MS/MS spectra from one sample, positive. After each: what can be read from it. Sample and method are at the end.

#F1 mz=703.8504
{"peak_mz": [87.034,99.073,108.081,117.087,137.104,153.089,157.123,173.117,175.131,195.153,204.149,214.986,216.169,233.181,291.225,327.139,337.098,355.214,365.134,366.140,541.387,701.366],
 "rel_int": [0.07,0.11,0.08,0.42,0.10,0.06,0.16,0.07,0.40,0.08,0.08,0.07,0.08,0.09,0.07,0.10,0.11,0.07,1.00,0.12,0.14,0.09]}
Small ions: 157.123 C9H17O2+, 108.081 C7H10N+. Formula: undetermined. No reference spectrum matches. RT = 5.4 min

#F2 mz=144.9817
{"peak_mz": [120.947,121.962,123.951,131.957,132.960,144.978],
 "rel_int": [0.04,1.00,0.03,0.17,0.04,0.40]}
Tentative composition C2H7ClO3P+. Some main peaks are unassigned, so the spectrum may be mixed. RT = 5.4 min

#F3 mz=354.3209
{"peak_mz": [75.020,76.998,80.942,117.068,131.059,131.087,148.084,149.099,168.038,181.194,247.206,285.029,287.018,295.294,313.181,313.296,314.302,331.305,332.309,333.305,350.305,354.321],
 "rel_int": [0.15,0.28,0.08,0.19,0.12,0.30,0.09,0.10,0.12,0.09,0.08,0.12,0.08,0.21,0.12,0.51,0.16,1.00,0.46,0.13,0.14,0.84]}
Formula: undetermined. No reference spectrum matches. RT = 5.4 min

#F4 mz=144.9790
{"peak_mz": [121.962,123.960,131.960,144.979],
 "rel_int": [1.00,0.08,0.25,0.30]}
Reads as inorganic or metal-containing ion. This scan alone may not settle the call. Confidence 0.77. RT = 5.5 min

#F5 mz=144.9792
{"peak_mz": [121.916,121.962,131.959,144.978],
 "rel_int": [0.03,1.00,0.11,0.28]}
Reads as inorganic or metal-containing ion. This scan alone may not settle the call. Confidence 0.78. RT = 5.5 min

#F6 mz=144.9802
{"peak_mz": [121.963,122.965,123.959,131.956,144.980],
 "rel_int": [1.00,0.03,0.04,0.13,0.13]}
Reads as inorganic or metal-containing ion. Confidence 0.80. RT = 5.6 min

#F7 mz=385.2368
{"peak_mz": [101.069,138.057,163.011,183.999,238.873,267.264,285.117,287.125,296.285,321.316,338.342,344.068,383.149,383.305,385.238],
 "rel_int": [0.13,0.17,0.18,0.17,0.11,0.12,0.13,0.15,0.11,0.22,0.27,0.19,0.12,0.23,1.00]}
The ion is C22H34NaO4+. This ion alone may not settle the call. RT = 5.6 min

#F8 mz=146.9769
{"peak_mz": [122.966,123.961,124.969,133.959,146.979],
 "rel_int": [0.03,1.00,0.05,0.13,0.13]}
Reads as inorganic or metal-containing ion. Confidence 0.80. RT = 5.6 min

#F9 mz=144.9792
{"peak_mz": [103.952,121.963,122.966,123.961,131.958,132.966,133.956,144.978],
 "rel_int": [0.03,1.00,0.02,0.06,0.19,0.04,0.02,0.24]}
Reads as inorganic or metal-containing ion. Confidence 0.80. RT = 5.7 min

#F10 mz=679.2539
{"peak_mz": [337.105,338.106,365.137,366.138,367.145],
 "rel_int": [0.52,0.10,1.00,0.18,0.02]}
Formula candidates: C40H39O10+, score 0.31. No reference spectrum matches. RT = 5.7 min

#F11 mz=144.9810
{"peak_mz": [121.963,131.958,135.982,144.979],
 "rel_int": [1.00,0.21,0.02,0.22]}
Reads as inorganic or metal-containing ion. This scan alone may not settle the call. Confidence 0.77. RT = 5.7 min

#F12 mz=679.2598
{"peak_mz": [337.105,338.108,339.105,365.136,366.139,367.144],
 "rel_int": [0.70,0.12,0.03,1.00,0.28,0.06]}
Formula candidates: C33H43O15+, score 0.30. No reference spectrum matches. RT = 5.8 min

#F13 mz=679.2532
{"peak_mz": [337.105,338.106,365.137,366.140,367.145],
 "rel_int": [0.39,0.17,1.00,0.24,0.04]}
Formula candidates: C40H39O10+, score 0.15. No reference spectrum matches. RT = 5.8 min

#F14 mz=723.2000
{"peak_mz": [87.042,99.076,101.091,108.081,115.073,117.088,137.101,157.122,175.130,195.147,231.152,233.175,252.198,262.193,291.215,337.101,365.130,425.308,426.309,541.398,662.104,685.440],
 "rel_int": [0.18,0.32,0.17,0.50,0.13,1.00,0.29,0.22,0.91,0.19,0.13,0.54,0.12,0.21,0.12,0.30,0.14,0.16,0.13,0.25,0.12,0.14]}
Small ions: 108.081 C7H10N+, 87.042 C4H7O2+. Formula: undetermined. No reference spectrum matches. RT = 5.8 min

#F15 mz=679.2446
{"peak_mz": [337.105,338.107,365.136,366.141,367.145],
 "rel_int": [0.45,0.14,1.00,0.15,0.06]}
Formula candidates: C29H43O18+, score 0.51. Top candidate: [M+H]+ of C29H42O18. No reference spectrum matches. RT = 5.8 min

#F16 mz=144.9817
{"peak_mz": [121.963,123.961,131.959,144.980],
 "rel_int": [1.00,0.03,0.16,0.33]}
Reads as inorganic or metal-containing ion. Confidence 0.80. RT = 5.8 min

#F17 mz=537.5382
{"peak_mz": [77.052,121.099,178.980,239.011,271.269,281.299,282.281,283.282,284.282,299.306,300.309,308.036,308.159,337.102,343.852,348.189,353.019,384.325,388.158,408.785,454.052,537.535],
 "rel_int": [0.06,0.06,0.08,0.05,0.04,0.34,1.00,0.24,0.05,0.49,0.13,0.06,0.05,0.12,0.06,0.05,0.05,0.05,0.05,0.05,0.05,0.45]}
The ion is C34H69N2O2+. This scan alone may not settle the call. RT = 5.9 min

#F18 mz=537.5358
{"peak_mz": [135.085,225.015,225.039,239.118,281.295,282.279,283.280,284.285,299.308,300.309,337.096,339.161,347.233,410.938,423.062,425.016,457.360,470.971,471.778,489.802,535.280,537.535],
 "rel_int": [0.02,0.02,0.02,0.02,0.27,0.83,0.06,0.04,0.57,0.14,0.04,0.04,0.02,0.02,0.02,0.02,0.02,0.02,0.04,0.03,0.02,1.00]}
Likely formula C34H68N2O2 ([M+H]+, ion C34H69N2O2+). This scan alone may not settle the call. Confidence 0.72. RT = 6.0 min.
Candidates for C34H68N2O2 [M+H]+, with the chance of each: N-[2-(hexadecanoylamino)ethyl]hexadecanamide, CCCCCCCCCCCCCCCC(=O)NCCNC(=O)CCCCCCCCCCCCCCC (0.23); 2-hexyl-N-[2-(2-hexyldecanoylamino)ethyl]decanamide, CCCCCCCCC(CCCCCC)C(=O)NCCNC(=O)C(CCCCCC)CCCCCCCC (0.04); other (0.73)

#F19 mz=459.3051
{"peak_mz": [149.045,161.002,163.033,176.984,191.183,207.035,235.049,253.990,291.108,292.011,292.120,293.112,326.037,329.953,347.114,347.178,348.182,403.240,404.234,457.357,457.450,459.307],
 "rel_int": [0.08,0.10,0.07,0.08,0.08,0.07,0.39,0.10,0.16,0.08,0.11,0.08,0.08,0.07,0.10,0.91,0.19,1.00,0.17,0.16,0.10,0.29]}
Mass differences fit C4H8 to 403.240. Tentative composition C30H39N2O2+. This scan alone may not settle the call. Confidence 0.73. RT = 6.0 min

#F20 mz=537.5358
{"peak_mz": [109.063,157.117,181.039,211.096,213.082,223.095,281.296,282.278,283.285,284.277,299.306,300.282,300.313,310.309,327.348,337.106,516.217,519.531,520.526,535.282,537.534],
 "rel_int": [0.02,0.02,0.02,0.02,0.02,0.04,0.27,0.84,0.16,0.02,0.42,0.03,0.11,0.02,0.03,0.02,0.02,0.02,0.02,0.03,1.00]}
[M+H]+ of C34H68N2O2; a weak lead is N-[2-(hexadecanoylamino)ethyl]hexadecanamide, CCCCCCCCCCCCCCCC(=O)NCCNC(=O)CCCCCCCCCCCCCCC or something close to it. Confidence 0.65. RT = 6.0 min.
Candidates for C34H68N2O2 [M+H]+, with the chance of each: N-[2-(hexadecanoylamino)ethyl]hexadecanamide, CCCCCCCCCCCCCCCC(=O)NCCNC(=O)CCCCCCCCCCCCCCC (0.65); other (0.35)

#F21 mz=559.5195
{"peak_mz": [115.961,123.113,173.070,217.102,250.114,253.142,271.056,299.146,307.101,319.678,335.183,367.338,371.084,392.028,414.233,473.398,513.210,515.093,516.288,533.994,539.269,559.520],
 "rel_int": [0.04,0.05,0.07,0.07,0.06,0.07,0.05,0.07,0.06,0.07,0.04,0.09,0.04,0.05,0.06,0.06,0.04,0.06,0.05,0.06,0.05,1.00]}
Tentative composition C34H68N2NaO2+. This ion alone may not settle the call. RT = 6.0 min

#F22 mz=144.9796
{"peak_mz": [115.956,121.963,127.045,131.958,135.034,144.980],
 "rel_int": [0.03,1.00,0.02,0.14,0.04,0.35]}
Reads as inorganic or metal-containing ion. This scan alone may not settle the call. Confidence 0.69. RT = 6.3 min

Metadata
Instrument: maXis
Study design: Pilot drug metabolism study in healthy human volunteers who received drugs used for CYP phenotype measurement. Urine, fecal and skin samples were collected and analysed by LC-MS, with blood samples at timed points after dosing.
Run type: blank
Dataset: DrugMetabolism
Tags: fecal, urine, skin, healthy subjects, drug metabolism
